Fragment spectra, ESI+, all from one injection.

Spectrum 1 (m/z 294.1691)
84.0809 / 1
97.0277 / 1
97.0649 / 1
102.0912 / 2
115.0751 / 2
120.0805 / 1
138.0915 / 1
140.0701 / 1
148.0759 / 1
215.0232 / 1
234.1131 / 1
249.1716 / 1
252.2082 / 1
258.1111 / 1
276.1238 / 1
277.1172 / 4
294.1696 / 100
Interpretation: Fragments with one fitting formula: 140.0701 C7H10NO2+, 138.0915 C8H12NO+, 120.0805 C8H10N+, 115.0751 C6H11O2+, 102.0912 C5H12NO+, 97.0649 C6H9O+, 84.0809 C5H10N+. Commonly read as 120.0805 (phenylalanine immonium), 84.0809 (lysine or pipecolate immonium), though other structures fit. RT 1.5 min.

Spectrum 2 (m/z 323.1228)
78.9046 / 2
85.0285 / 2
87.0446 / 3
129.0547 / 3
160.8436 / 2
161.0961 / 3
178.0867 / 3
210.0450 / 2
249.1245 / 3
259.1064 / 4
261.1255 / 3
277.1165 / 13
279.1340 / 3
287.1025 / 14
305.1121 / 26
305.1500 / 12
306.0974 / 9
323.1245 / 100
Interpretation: Fragments with one fitting formula: 129.0547 C6H9O3+, 87.0446 C4H7O2+, 85.0285 C4H5O2+. RT 1.5 min.

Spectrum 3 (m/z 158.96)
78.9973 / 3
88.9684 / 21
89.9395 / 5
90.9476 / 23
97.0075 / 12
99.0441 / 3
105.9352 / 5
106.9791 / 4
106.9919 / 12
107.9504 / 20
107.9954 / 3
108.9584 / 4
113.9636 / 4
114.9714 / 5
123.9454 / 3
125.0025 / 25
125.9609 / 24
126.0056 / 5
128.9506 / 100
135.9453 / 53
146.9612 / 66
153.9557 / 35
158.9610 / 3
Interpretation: Reads as inorganic or metal-containing ion. RT 1.5 min.

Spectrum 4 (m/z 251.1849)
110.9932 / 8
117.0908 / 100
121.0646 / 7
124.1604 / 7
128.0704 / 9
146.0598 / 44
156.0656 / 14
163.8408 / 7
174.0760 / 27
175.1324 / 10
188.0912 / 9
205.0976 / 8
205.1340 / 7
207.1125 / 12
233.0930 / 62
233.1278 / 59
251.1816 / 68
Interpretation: Fragments with one fitting formula: 117.0908 C6H13O2+. RT 1.5 min.

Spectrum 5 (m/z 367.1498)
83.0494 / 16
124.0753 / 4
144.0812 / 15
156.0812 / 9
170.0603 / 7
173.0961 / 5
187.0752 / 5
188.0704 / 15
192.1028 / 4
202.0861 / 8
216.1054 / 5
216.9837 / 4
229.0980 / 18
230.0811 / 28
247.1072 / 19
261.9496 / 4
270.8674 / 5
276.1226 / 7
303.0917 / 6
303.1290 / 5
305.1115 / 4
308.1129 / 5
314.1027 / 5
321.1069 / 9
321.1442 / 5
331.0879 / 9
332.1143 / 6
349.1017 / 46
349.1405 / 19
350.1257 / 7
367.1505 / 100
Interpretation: Fragments with one fitting formula: 156.0812 C11H10N+, 144.0812 C10H10N+, 124.0753 C7H10NO+, 83.0494 C5H7O+. RT 1.6 min.

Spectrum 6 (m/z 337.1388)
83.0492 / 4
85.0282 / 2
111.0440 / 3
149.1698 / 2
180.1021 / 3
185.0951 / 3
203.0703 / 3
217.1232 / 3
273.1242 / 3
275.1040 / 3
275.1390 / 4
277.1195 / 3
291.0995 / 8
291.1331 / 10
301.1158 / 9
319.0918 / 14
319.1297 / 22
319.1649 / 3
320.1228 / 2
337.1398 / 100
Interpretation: Fragments with one fitting formula: 111.0440 C6H7O2+, 85.0282 C4H5O2+, 83.0492 C5H7O+. RT 1.6 min.

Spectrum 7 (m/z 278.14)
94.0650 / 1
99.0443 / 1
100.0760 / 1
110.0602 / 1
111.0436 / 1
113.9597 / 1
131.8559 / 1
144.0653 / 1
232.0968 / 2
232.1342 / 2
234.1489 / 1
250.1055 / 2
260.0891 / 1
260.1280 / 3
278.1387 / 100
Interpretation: Fragments with one fitting formula: 144.0653 C6H10NO3+, 111.0436 C6H7O2+, 110.0602 C6H8NO+, 100.0760 C5H10NO+, 99.0443 C5H7O2+, 94.0650 C6H8N+. RT 1.6 min.

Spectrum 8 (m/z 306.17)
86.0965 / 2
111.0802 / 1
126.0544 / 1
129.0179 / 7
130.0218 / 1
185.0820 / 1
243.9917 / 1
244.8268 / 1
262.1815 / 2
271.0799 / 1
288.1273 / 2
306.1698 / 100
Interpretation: Fragments with one fitting formula: 111.0802 C7H11O+, 86.0965 C5H12N+. Commonly read as 86.0965 (leucine or isoleucine immonium), though other structures fit. RT 1.6 min.

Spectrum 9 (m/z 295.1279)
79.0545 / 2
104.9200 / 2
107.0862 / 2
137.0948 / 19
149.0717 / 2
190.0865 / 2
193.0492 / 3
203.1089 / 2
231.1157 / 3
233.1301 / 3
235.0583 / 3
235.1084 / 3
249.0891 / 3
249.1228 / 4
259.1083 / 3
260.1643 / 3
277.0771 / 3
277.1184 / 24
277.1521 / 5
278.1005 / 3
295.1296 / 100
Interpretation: Fragments with one fitting formula: 79.0545 C6H7+. RT 1.6 min.

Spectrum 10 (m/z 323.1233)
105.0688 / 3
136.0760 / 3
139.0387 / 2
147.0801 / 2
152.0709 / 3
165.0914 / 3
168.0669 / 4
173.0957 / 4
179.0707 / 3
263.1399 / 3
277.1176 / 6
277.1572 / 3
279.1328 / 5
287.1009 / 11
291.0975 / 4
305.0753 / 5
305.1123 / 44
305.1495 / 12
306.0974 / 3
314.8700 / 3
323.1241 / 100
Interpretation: Fragments with one fitting formula: 165.0914 C10H13O2+, 152.0709 C8H10NO2+, 139.0387 C7H7O3+, 136.0760 C8H10NO+. RT 1.6 min.

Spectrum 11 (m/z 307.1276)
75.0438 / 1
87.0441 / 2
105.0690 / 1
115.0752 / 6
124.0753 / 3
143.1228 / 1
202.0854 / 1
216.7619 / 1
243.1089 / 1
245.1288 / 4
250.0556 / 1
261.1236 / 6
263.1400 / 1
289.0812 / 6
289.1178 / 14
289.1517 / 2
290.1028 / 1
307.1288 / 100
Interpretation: Fragments with one fitting formula: 124.0753 C7H10NO+, 115.0752 C6H11O2+, 87.0441 C4H7O2+, 75.0438 C3H7O2+. RT 1.6 min.

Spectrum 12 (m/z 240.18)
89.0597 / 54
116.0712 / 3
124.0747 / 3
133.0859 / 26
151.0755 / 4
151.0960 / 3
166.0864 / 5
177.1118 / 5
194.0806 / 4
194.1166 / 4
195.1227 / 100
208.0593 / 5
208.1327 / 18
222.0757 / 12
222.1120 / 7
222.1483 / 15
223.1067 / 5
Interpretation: No annotation. RT 1.6 min.

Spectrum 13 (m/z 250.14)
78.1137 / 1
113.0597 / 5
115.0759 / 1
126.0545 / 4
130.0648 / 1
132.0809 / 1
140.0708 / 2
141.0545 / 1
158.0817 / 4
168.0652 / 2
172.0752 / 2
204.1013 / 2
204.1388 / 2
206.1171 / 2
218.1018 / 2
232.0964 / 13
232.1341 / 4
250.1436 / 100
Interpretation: Fragments with one fitting formula: 158.0817 C7H12NO3+, 141.0545 C7H9O3+, 140.0708 C7H10NO2+, 126.0545 C6H8NO2+, 115.0759 C6H11O2+, 113.0597 C6H9O2+. RT 1.6 min.

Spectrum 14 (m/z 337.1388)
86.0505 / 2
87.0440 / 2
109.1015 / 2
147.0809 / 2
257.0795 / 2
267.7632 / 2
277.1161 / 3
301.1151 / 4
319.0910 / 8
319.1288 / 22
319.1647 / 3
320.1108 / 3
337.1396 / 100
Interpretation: Fragments with one fitting formula: 109.1015 C8H13+, 87.0440 C4H7O2+. RT 1.6 min.

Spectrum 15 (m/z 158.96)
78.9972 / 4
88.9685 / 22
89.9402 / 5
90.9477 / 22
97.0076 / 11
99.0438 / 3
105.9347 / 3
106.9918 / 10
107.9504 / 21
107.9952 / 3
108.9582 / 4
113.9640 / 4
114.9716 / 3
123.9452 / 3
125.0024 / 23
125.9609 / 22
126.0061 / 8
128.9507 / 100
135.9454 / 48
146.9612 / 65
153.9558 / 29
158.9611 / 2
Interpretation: Reads as inorganic or metal-containing ion. RT 1.7 min.

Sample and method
Source given for the study: environmental samples
Instrument: Q Exactive
Preparation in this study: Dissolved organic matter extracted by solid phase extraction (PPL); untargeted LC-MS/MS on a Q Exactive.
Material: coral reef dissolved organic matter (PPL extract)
Extract: solid phase extraction PPL
Setting: coral reef incubation experiment
Project: Coral reef DOM - REACTOME Hawaii 2017
